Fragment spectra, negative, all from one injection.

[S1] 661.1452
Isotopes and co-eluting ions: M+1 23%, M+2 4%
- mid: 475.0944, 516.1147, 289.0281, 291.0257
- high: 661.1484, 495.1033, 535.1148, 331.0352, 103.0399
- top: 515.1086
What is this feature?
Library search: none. No formula scored well. It comes off at 13.2 min. CE 30.

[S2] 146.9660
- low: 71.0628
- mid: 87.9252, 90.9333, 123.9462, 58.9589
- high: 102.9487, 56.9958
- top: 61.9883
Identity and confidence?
Reads as inorganic or metal-containing ion. This scan alone may not settle the call. The spectrum may be mixed. It comes off at 13.3 min. CE 30.

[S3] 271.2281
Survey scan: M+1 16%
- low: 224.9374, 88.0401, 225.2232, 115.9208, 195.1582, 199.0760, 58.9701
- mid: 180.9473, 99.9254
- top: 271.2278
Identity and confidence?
The ion is C16H31O3-. It comes off at 13.3 min. CE 30.

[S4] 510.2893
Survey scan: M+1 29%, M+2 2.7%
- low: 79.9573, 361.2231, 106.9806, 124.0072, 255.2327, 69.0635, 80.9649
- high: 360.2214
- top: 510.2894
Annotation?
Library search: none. Candidate ion formulas, none certain: C27H44NO6S- (81% of fragment height). Top candidate: [M-H]- of C27H45NO6S. Assuming C27H44NO6S-: fragments: 360.2214 C18H34NO4S-, 255.2327 C16H31O2-, 124.0072 C2H6NO3S-, 106.9806 C2H3O3S-. It comes off at 13.3 min. CE 30.

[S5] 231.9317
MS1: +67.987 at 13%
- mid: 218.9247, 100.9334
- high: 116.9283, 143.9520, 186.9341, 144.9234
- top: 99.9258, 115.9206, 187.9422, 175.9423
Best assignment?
Reads as inorganic or metal-containing ion. It comes off at 13.3 min. CE 30.

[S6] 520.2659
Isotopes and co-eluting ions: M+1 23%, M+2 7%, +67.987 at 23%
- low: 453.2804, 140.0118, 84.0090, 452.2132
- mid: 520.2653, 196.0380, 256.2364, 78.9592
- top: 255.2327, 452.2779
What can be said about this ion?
Tentatively the lipid LPE 16:0 (C21H44NO7P, [M-H+HCOONa]-). This ion alone may not settle the call. It comes off at 13.3 min. CE 30.
Peaks:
  78.9592 = O3P-
  255.2327 = C16H31O2-
  452.2779 = C21H43NO7P- (loss of CHNaO2)
  520.2653 = precursor

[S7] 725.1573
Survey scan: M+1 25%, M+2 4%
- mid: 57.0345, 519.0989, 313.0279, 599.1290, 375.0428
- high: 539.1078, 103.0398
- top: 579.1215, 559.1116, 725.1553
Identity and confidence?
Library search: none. Candidate ion formulas, none certain: C25H34N4O19P- (91% of fragment height). It comes off at 13.3 min. CE 30.

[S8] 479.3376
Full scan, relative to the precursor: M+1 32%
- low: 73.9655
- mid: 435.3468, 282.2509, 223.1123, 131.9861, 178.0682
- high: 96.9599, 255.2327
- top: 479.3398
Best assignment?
Best ion formula, uncertain: C28H47O6-. It comes off at 13.3 min. CE 30.

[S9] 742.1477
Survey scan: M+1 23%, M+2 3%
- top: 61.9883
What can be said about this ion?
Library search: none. Candidate ion formulas, none certain: C30H32NO21- (61% of fragment height). It comes off at 13.3 min. CE 30.

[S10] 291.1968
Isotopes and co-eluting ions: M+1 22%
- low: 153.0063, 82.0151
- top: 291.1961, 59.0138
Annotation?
Best ion formula, uncertain: C18H27O3-. It comes off at 13.3 min. CE 30.
Peaks:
  59.0138 = C2H3O2-
  291.1961 = precursor

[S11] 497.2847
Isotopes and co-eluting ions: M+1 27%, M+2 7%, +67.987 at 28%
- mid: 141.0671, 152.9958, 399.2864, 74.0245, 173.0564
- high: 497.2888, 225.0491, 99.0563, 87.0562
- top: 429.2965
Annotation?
C23H42N2NaO8-; most likely C22H42N2O6 as [M-H+HCOONa]-. No structure assigned. This ion alone may not settle the call. It comes off at 13.4 min. CE 30.
Peaks:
  74.0245 = C2H4NO2-
  87.0562 = C3H7N2O-
  99.0563 = C4H7N2O-
  141.0671 = C6H9N2O2-
  173.0564 = C6H9N2O4-
  225.0491 = C7H10N2NaO5-
  399.2864 = C21H39N2O5- (loss of C2H3NaO3)
  429.2965 = C22H41N2O6- (loss of CHNaO2)
  497.2888 = precursor

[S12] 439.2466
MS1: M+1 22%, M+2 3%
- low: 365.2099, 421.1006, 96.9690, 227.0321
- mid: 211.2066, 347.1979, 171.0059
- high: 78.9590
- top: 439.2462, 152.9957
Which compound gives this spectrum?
Tentatively the lipid LPG O-14:1 (C20H41O8P, [M-H]-). It comes off at 13.4 min. CE 30.
Peaks:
  78.9590 = O3P-
  152.9957 = C3H6O5P-
  171.0059 = C3H8O6P-
  211.2066 = C14H27O-
  347.1979 = C17H32O5P- (loss of C3H8O3)
  365.2099 = C17H34O6P- (loss of C3H6O2)
  439.2462 = precursor

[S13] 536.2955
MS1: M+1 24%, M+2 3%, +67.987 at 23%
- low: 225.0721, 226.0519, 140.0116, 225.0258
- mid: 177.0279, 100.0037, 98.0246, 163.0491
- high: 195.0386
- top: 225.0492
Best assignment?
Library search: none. Candidate ion formulas, none certain: C20H47N3O11P- (88% of fragment height). It comes off at 13.4 min. CE 30.

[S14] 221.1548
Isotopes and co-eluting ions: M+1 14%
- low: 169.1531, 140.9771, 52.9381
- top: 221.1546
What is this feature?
Best ion formula, uncertain: C14H21O2-. It comes off at 13.4 min. CE 30.

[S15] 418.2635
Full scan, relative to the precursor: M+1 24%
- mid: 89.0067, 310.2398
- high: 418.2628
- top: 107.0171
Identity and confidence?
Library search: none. Candidate ion formulas, none certain: C21H40NO5S- (74% of fragment height). It comes off at 13.5 min. CE 30.

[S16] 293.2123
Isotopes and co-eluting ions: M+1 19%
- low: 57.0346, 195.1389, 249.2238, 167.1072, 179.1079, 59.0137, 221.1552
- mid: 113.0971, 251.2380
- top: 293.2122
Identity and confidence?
Probably FA 18:3;O, C18H30O3, as [M-H]-. It comes off at 13.5 min. CE 30.
Peaks:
  57.0346 = C3H5O-
  59.0137 = C2H3O2-
  113.0971 = C7H13O- (loss of C11H16O2)
  167.1072 = C10H15O2- (loss of C8H14O)
  179.1079 = C11H15O2- (loss of C7H14O)
  195.1389 = C12H19O2- (loss of C6H10O)
  221.1552 = C14H21O2- (loss of C4H8O)
  293.2122 = precursor

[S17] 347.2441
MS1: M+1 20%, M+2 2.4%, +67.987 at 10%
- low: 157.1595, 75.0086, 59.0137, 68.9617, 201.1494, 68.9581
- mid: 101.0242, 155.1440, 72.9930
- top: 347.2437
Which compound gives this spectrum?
[M-H]- of C18H36O6; probably 2-[2-[2-(2-decoxyethoxy)ethoxy]ethoxy]acetic acid, CCCCCCCCCCOCCOCCOCCOCC(=O)O or a near isomer. Likely class: Carboxylic acids and derivatives. It comes off at 13.5 min. CE 30.
Possible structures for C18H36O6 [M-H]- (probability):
  71% 2-[2-[2-(2-decoxyethoxy)ethoxy]ethoxy]acetic acid, CCCCCCCCCCOCCOCCOCCOCC(=O)O
  29% none of these
Peaks:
  59.0137 = C2H3O2-
  72.9930 = C2HO3-
  75.0086 = C2H3O3-
  101.0242 = C4H5O3-
  155.1440 = C10H19O- (loss of C8H16O5)
  157.1595 = C10H21O- (loss of C8H14O5)
  201.1494 = C11H21O3- (loss of C7H14O3)
  347.2437 = precursor

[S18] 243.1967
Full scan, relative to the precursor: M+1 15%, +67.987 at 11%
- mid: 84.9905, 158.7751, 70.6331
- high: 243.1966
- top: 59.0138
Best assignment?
C14H27O3-; most likely C14H28O3 as [M-H]-. No structure assigned. It comes off at 13.5 min. CE 30.
Possible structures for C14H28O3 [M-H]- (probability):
  21% hydroxytetradecanoate, CCCCCCCCCCCC(O)CC(=O)O
  79% none of these
Peaks:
  59.0138 = C2H3O2- (loss of C12H24O)
  243.1966 = precursor

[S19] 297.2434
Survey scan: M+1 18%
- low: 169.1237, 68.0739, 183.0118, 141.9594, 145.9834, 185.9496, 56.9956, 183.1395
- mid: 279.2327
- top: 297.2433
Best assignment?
The ion is C18H33O3-. This scan alone may not settle the call. It comes off at 13.5 min. CE 30.

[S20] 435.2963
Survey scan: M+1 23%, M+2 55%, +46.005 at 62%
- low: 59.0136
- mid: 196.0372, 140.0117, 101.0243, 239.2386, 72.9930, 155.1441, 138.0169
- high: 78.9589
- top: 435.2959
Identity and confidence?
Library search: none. No formula scored well. It comes off at 13.5 min. CE 30.

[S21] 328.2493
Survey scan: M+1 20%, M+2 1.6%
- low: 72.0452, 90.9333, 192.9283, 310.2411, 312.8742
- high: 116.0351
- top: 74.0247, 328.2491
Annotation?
[M-H]- of C18H35NO4; probably 3-hydroxyhexadecanoyl glycine, CCCCCCCCCCCCCC(O)CC(=O)NCC(=O)O or a near isomer. Likely class: Carboxylic acids and derivatives. It comes off at 13.5 min. CE 30.
Possible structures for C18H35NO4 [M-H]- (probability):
  85% 3-hydroxyhexadecanoyl glycine, CCCCCCCCCCCCCC(O)CC(=O)NCC(=O)O
  15% none of these
Peaks:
  72.0452 = C3H6NO-
  74.0247 = C2H4NO2-
  116.0351 = C4H6NO3-
  328.2491 = precursor

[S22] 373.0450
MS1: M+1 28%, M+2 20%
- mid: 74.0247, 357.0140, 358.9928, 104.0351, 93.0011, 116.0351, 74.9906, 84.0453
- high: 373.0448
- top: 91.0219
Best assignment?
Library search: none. Candidate ion formulas, none certain: C12H13N4O8S- (77% of fragment height). It comes off at 13.6 min. CE 30.

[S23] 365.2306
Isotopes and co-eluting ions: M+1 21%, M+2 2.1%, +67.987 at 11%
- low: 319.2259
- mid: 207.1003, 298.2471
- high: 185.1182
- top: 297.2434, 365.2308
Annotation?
C19H34NaO5-; most likely C18H34O3 as [M-H+HCOONa]-. No structure assigned. Likely class: Fatty Acyls. This ion alone may not settle the call. It comes off at 13.6 min. CE 30.
Peaks:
  185.1182 = C10H17O3- (loss of C9H17NaO2)
  207.1003 = C10H16NaO3- (loss of C9H18O2)
  297.2434 = C18H33O3- (loss of CHNaO2)
  365.2308 = precursor

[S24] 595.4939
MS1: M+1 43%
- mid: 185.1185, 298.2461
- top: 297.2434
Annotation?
Best ion formula, uncertain: C36H67O6-. It comes off at 13.6 min. CE 30.
Peaks:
  185.1185 = C10H17O3-
  297.2434 = C18H33O3-

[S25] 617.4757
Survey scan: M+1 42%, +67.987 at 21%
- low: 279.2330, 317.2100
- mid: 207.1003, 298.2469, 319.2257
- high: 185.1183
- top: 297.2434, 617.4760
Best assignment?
Best ion formula, uncertain: C36H66NaO6-. This ion alone may not settle the call. It comes off at 13.6 min. CE 30.
Peaks:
  185.1183 = C10H17O3-
  207.1003 = C10H16NaO3-
  297.2434 = C18H33O3-
  319.2257 = C18H32NaO3-
  617.4760 = precursor

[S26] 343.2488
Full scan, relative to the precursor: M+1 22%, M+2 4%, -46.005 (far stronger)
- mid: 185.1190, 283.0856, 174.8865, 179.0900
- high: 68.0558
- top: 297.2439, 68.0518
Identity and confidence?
The ion is C19H35O5-. It comes off at 13.6 min. CE 30.

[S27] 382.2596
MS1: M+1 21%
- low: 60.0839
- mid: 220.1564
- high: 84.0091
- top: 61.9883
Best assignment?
Best ion formula, uncertain: C21H36NO5-. It comes off at 13.6 min. CE 30.
Peaks:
  84.0091 = C3H2NO2-

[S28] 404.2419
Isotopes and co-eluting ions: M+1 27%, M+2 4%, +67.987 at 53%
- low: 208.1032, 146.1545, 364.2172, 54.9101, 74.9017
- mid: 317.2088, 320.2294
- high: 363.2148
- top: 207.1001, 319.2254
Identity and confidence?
Best ion formula, uncertain: C21H35NNaO5-. This ion alone may not settle the call. It comes off at 13.6 min. CE 30.
Peaks:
  207.1001 = C10H16NaO3- (loss of C11H19NO2)
  317.2088 = C18H30NaO3- (loss of C3H5NO2)
  319.2254 = C18H32NaO3- (loss of C3H3NO2)
  363.2148 = C19H32NaO5- (loss of C2H3N)

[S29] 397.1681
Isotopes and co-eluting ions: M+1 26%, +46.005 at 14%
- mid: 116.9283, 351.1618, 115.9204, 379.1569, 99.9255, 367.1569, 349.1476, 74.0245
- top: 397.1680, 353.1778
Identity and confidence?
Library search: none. Candidate ion formulas, none certain: C24H21N4O2- (59% of fragment height). Losses from the precursor: H2O to 379.1569, CO2 to 353.1778, CH2O2 to 351.1618. It comes off at 13.6 min. CE 30.

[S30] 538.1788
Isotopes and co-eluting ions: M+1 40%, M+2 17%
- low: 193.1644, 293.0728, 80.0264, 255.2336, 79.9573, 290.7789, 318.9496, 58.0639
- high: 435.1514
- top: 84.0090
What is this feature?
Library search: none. Candidate ion formulas, none certain: C21H32NO15- (71% of fragment height); C22H36NO10S2- (77% of fragment height). Assuming C21H32NO15-: fragments: 435.1514 C18H27O12-, 84.0090 C3H2NO2-. It comes off at 13.6 min. CE 30.

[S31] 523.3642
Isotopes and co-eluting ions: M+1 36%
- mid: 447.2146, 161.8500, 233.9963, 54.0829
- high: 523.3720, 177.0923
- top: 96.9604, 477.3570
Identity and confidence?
Best ion formula, uncertain: C30H51O7-. It comes off at 13.6 min. CE 30.

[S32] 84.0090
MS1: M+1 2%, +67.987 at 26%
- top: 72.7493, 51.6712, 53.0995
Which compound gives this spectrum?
Best ion formula, uncertain: C3H2NO2-. Possibly formed in the source. Much of the strong signal is not assigned to this ion. It comes off at 13.6 min. CE 30.

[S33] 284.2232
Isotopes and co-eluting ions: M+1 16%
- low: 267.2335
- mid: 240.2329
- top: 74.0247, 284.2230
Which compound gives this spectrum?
[M-H]- of C16H31NO3; probably Gly-C14:0, CCCCCCCCCCCCCC(=O)NCC(=O)O or a near isomer. It comes off at 13.6 min. CE 30.
Possible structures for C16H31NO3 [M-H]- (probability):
  71% Gly-C14:0, CCCCCCCCCCCCCC(=O)NCC(=O)O
  29% none of these
Peaks:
  74.0247 = C2H4NO2-
  240.2329 = C15H30NO- (loss of CO2)
  284.2230 = precursor

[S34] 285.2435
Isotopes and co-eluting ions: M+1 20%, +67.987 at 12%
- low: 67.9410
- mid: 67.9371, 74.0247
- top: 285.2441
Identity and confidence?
Best ion formula, uncertain: C17H33O3-. It comes off at 13.6 min. CE 30.

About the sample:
Acquired on: Thermo Scientific Q Exactive Plus
Repository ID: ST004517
